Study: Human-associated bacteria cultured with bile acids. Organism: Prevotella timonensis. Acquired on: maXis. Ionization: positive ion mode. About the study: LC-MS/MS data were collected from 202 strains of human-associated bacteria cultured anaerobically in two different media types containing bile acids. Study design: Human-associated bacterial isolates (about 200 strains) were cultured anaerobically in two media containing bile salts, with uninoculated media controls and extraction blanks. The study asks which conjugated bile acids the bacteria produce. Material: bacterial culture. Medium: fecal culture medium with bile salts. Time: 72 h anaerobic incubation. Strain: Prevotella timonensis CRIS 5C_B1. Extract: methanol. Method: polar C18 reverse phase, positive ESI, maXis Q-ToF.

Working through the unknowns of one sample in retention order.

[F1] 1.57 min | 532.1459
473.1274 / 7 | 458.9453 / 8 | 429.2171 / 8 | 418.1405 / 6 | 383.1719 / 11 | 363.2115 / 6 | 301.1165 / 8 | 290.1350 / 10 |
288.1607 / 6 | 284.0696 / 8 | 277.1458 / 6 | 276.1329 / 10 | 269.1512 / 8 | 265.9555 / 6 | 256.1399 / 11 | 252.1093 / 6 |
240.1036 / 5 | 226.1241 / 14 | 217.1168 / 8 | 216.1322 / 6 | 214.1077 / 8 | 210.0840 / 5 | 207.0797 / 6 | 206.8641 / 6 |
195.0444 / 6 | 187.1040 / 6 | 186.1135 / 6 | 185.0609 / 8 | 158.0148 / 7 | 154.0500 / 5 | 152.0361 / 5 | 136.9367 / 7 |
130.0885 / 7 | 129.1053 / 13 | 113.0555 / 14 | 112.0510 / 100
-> Ion formula probably C19H27N5O11P+.
Possible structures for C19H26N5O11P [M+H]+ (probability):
Cc1cn(C2CC(OP(=O)(O)OCC3OC(n4ccc(N)nc4=O)CC3O)C(CO)O2)c(=O)[nH]c1=O 0.40
Cc1cn(C2CC(O)C(COP(=O)(O)OC3CC(n4ccc(N)nc4=O)OC3CO)O2)c(=O)[nH]c1=O 0.06
other 0.54
Peak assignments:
m/z 130.0885 C6H12NO2+
m/z 152.0361 C7H6NO3+

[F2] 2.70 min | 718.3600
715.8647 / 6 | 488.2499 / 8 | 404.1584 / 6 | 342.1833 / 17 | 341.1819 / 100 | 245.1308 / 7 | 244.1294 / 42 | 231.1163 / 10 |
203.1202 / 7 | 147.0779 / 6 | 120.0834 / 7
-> Ion formula probably C34H52N7O8S+.
Peak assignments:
m/z 147.0779 C5H11N2O3+

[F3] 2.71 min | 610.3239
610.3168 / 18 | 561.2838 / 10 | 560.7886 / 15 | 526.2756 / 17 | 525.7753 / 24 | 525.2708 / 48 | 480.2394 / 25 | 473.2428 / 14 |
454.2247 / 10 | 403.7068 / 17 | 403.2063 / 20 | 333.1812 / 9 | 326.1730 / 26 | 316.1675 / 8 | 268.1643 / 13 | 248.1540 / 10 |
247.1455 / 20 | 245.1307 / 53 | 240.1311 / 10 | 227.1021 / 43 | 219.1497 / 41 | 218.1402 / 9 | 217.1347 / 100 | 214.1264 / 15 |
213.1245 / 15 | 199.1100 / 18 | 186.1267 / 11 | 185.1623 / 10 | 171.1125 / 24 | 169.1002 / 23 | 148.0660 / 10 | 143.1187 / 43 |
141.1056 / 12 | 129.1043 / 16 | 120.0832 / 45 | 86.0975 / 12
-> Ion formula probably C32H44N5O7+. This ion alone may not settle the call.
Peak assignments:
m/z 86.0975 C5H12N+
m/z 120.0832 C8H10N+
m/z 129.1043 C6H13N2O+
m/z 143.1187 C7H15N2O+
m/z 199.1100 C9H15N2O3+
m/z 213.1245 C10H17N2O3+
m/z 214.1264 C14H16NO+
m/z 217.1347 C13H17N2O+
m/z 219.1497 C13H19N2O+
m/z 240.1311 C6H18N5O5+
m/z 245.1307 C14H17N2O2+
m/z 247.1455 C14H19N2O2+
m/z 248.1540 C12H18N5O+
m/z 316.1675 C17H22N3O3+
m/z 326.1730 C15H24N3O5+
m/z 454.2247 C26H32NO6+
m/z 525.2708 C28H37N4O6+ loss of C4H7NO

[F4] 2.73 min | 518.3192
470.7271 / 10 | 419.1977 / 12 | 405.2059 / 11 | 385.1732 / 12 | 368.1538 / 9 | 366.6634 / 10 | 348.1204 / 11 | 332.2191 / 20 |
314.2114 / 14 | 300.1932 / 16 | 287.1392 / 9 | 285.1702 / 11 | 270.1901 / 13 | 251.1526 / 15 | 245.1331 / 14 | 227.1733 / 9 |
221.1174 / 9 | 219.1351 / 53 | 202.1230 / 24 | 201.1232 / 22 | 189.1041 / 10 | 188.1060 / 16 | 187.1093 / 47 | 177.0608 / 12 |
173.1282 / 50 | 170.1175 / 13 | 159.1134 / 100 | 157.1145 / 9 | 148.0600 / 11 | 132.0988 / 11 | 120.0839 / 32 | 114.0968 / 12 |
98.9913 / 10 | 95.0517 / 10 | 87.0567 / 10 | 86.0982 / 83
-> Likely formula C23H43N5O8 ([M+H]+, ion C23H44N5O8+). This scan alone may not settle the call.
Peak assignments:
m/z 86.0982 C5H12N+
m/z 87.0567 C3H7N2O+
m/z 159.1134 C7H15N2O2+
m/z 170.1175 C9H16NO2+
m/z 187.1093 C8H15N2O3+
m/z 189.1041 C11H13N2O+
m/z 202.1230 C13H16NO+
m/z 219.1351 C9H19N2O4+
m/z 221.1174 C13H17O3+
m/z 245.1331 C19H17+
m/z 270.1901 C18H24NO+
m/z 287.1392 C11H19N4O5+
m/z 332.2191 C15H30N3O5+
m/z 348.1204 C11H18N5O8+

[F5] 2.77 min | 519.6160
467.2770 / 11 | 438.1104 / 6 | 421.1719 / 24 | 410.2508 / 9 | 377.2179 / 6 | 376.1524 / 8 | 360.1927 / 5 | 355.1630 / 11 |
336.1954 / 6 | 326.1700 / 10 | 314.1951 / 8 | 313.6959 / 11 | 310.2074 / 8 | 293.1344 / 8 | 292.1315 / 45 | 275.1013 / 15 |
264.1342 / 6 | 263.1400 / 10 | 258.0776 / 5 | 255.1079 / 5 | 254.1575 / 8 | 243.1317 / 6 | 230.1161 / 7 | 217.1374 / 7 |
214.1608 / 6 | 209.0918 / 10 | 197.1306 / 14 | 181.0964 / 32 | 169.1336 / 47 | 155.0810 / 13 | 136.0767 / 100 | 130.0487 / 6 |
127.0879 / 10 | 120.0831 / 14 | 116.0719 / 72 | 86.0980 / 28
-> Low-mass fragments fit 116.0719 C5H10NO2+, 86.0980 C5H12N+.

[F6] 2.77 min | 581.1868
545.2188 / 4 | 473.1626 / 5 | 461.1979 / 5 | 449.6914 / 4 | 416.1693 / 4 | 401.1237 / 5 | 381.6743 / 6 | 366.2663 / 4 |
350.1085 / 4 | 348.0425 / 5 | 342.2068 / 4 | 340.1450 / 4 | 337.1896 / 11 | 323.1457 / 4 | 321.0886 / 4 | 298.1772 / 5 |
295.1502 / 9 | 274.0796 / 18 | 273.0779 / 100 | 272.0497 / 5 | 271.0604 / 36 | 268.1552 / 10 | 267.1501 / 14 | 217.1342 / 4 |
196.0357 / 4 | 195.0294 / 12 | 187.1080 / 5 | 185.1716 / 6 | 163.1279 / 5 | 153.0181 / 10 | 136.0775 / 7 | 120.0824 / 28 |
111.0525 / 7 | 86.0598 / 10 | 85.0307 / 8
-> Low-mass fragments fit 86.0598 C4H8NO+, 85.0307 C4H5O2+.

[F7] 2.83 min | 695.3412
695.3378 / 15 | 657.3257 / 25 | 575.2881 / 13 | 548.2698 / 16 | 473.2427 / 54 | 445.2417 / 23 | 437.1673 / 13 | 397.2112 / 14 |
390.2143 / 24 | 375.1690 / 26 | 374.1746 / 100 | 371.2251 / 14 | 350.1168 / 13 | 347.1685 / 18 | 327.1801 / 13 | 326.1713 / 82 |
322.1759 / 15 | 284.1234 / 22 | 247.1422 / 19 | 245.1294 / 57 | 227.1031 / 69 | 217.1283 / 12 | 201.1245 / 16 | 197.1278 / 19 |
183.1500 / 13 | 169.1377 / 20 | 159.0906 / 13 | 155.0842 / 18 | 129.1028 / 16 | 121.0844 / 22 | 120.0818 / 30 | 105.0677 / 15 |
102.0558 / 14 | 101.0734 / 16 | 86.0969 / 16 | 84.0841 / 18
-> Ion formula probably C33H48N6NaO9+. This ion alone may not settle the call.
Peak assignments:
m/z 86.0969 C5H12N+
m/z 101.0734 C4H9N2O+
m/z 102.0558 C4H8NO2+
m/z 120.0818 C8H10N+
m/z 129.1028 C6H13N2O+
m/z 695.3378 precursor

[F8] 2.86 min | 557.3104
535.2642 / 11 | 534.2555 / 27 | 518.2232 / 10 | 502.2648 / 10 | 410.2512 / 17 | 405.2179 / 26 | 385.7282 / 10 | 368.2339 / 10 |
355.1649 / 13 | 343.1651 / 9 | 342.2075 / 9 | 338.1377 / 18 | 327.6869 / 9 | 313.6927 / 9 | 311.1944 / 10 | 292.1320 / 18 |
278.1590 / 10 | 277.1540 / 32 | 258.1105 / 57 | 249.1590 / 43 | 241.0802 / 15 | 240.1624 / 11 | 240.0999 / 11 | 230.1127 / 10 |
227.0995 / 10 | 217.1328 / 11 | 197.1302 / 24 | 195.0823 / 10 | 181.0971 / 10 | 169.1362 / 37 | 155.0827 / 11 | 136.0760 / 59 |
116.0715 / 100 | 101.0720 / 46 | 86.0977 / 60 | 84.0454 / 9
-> Low-mass fragments fit 116.0715 C5H10NO2+, 101.0720 C4H9N2O+, 86.0977 C5H12N+.

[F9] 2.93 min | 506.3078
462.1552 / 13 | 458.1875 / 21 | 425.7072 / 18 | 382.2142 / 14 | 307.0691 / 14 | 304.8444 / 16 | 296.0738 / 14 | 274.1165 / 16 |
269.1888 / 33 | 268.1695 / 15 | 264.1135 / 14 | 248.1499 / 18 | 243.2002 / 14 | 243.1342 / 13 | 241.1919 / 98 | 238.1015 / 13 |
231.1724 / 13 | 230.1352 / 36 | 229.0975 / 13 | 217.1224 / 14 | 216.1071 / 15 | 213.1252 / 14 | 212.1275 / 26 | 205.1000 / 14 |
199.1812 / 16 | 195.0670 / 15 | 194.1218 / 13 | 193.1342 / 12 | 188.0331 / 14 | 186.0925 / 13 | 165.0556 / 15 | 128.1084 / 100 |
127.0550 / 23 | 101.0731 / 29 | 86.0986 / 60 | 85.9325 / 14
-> Low-mass fragments fit 101.0731 C4H9N2O+, 86.0986 C5H12N+.

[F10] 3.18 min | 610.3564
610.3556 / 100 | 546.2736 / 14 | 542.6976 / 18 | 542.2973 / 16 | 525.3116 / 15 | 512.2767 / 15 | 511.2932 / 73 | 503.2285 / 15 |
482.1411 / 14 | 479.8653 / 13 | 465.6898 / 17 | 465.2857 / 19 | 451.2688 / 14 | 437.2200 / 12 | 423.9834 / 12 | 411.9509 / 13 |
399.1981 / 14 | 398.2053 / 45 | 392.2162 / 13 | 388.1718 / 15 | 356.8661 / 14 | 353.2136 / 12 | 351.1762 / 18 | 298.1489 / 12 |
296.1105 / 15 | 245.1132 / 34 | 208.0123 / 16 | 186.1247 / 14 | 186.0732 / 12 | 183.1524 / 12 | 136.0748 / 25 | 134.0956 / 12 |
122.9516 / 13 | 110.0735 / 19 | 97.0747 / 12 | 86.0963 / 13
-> Ion formula probably C31H49N5NaO6+. This ion alone may not settle the call.
Peak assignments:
m/z 86.0963 C5H12N+
m/z 183.1524 C10H19N2O+
m/z 388.1718 C19H27NNaO6+
m/z 437.2200 C22H30N4NaO4+
m/z 542.2973 C26H41N5NaO6+ loss of C5H8
m/z 610.3556 precursor

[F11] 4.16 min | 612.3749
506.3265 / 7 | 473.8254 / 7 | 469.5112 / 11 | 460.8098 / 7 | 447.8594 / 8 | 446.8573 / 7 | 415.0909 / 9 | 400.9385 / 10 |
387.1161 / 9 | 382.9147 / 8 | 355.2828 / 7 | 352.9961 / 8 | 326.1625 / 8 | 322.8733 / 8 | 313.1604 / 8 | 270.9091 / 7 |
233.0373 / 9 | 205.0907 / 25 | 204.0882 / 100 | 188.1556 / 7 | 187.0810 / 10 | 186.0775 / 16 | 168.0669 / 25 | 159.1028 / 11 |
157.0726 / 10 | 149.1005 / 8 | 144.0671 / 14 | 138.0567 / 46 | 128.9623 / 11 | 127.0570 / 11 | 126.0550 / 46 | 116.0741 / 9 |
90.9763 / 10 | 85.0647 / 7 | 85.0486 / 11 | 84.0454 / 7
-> Ion formula probably C32H54NO10+.
Possible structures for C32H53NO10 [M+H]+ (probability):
CC(=O)NC1C(OC2CCC3(C)C(C2)C(O)C(O)C2C4CCC(C(C)CCC(=O)O)C4(C)CCC23)OC(CO)C(O)C1O 0.15
CC(=O)NC1C(OC2CCC3(C)C(C2)CC(O)C2C3CC(O)C3(C)C(C(C)CCC(=O)O)CCC23)OC(CO)C(O)C1O 0.06
other 0.79
Peak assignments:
m/z 84.0454 C4H6NO+
m/z 85.0647 C5H9O+
m/z 126.0550 C6H8NO2+
m/z 138.0567 C7H8NO2+
m/z 144.0671 C6H10NO3+
m/z 159.1028 C8H15O3+
m/z 168.0669 C8H10NO3+
m/z 186.0775 C8H12NO4+
m/z 204.0882 C8H14NO5+
m/z 313.1604 C23H21O+
m/z 326.1625 C16H24NO6+
m/z 355.2828 C21H39O4+

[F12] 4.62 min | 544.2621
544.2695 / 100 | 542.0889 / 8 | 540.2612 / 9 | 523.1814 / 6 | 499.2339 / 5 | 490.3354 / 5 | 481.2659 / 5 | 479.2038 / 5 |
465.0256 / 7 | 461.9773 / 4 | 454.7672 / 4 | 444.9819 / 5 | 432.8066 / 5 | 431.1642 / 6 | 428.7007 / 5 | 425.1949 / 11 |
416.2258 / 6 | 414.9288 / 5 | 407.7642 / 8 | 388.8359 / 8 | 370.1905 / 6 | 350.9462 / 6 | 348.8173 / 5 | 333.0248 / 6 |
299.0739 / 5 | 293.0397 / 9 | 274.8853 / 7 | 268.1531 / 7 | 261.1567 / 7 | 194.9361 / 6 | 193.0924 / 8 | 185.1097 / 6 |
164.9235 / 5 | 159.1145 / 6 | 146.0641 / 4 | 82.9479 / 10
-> Ion formula probably C31H39NNaO6+. This scan alone may not settle the call.

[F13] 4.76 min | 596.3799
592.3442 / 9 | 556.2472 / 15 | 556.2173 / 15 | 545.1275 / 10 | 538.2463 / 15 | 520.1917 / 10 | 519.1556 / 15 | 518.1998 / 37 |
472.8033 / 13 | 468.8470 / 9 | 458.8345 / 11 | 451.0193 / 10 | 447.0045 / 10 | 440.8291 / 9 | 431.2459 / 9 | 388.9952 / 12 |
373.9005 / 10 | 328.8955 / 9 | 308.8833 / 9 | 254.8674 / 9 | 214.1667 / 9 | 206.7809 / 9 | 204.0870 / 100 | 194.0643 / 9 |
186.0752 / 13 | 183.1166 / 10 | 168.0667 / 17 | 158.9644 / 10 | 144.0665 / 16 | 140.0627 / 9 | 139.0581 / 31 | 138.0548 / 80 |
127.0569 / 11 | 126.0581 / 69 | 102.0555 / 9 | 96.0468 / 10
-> Ion formula probably C32H54NO9+.
Possible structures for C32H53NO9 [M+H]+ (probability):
CC(=O)NC1C(OC2CCC3(C)C(C2)CC(O)C2C3CCC3(C)C(C(C)CCC(=O)O)CCC23)OC(CO)C(O)C1O 0.34
CC(=O)NC1C(OC2CCC3(C)C(CCC4C3CC(O)C3(C)C(C(C)CCC(=O)O)CCC43)C2)OC(CO)C(O)C1O 0.15
CC(=O)NC1C(OC2CC3C4CCC(C(C)CCC(=O)O)C4(C)CCC3C3(C)CCC(O)CC23)OC(CO)C(O)C1O 0.08
CC(=O)NC1C(OC2CC3CC(O)CCC3(C)C3CCC4(C)C(C(C)CCC(=O)O)CCC4C23)OC(CO)C(O)C1O 0.07
CC(=O)NC1C(OC2CCC3(C)C(C2)C(O)CC2C4CCC(C(C)CCC(=O)O)C4(C)CCC23)OC(CO)C(O)C1O 0.06
other 0.30
Peak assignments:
m/z 96.0468 C5H6NO+
m/z 102.0555 C4H8NO2+
m/z 127.0569 C10H7+
m/z 138.0548 C7H8NO2+
m/z 144.0665 C6H10NO3+
m/z 168.0667 C8H10NO3+
m/z 183.1166 C14H15+
m/z 186.0752 C8H12NO4+
m/z 204.0870 C8H14NO5+

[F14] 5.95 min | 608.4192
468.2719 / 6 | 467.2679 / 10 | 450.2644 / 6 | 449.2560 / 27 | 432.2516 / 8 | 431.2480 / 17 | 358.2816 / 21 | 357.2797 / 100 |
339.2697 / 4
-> Not annotated.

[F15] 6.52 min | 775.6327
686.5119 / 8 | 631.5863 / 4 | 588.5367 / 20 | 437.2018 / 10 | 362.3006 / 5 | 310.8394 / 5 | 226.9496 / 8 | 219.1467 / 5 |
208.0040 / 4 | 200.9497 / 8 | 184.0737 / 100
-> Ion formula probably C43H88N2O7P+.
Peak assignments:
m/z 184.0737 C5H15NO4P+

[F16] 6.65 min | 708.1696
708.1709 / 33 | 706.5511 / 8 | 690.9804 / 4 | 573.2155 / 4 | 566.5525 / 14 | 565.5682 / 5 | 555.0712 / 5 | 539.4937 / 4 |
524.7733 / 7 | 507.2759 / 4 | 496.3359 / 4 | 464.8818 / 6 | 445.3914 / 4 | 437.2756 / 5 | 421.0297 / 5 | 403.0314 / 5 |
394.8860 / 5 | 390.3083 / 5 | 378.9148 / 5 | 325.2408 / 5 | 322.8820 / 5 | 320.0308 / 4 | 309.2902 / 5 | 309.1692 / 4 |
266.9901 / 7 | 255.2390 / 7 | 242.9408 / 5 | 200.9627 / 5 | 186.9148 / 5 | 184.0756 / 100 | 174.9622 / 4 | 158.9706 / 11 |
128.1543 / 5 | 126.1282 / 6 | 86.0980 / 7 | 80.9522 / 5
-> Low-mass fragments fit 126.1282 C8H16N+, 86.0980 C5H12N+.

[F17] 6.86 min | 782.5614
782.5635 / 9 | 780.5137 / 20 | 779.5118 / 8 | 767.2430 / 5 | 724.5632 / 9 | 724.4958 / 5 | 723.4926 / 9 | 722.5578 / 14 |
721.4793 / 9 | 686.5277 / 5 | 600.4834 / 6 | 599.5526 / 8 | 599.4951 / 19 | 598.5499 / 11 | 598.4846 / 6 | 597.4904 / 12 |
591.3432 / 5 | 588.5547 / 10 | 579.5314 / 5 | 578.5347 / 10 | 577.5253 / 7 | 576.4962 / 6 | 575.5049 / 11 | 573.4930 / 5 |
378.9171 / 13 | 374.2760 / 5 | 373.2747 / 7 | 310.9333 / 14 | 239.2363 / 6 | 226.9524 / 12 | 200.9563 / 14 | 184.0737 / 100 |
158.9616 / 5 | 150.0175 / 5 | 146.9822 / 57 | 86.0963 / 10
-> Ion formula probably C42H82NNaO8P+. This scan alone may not settle the call.
Peak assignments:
m/z 86.0963 C5H12N+
m/z 146.9822 C2H5NaO4P+
m/z 150.0175 C5H5NNaO3+
m/z 200.9563 C4H3NaO6P+
m/z 239.2363 C16H31O+
m/z 599.5526 C37H76O3P+
m/z 723.4926 C39H73NaO8P+ loss of C3H9N
m/z 724.4958 C38H72NNaO8P+ loss of C4H10
m/z 782.5635 precursor

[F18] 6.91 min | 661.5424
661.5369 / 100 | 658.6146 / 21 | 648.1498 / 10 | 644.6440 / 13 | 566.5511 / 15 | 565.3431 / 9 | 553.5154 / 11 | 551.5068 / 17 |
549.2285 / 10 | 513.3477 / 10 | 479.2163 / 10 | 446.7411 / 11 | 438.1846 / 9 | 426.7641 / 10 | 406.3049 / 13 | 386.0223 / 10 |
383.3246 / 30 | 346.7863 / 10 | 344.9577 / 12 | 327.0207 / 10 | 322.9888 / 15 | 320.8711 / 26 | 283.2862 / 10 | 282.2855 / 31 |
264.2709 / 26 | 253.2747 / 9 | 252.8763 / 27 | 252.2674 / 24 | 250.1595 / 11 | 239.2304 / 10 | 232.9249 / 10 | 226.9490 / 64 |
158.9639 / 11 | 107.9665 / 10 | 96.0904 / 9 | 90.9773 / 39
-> Ion formula probably C36H73N2O8+. This scan alone may not settle the call. Some main peaks are unassigned, so the spectrum may be mixed.
